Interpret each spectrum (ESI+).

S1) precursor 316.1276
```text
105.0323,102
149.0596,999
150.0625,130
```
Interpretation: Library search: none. Tentative formulas, best first: C16H18N3O4+, score 0.17. Eluted at 4.7 min.

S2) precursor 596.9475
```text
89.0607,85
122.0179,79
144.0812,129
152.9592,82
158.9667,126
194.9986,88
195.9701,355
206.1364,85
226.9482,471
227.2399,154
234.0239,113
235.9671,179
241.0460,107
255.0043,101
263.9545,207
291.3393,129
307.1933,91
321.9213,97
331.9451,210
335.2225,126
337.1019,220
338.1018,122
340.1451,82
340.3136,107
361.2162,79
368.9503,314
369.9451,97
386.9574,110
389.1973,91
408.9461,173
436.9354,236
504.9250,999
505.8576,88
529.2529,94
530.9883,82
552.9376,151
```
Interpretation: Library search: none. No formula scored well. Low-mass fragments fit 144.0812 C10H10N+, 89.0607 C4H9O2+. Eluted at 10.1 min.

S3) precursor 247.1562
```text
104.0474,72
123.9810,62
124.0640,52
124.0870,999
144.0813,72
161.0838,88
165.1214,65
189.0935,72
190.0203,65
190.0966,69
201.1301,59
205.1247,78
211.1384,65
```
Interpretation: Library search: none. Tentative formulas, best first: C13H19N4O+, score 0.14. Low-mass fragments fit 144.0813 C10H10N+. Eluted at 7.4 min.

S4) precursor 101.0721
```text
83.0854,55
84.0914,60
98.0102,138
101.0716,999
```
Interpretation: Ion C4H9N2O+, likely [M+H]+ of C4H8N2O; structure open. Eluted at 7.4 min.

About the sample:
Acquired on: impact
Study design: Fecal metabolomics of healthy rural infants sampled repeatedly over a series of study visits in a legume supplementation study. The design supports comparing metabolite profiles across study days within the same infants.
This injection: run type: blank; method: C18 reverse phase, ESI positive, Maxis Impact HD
Dataset: Malawi Legume Study
Keywords: Stool, metabolomics
MassIVE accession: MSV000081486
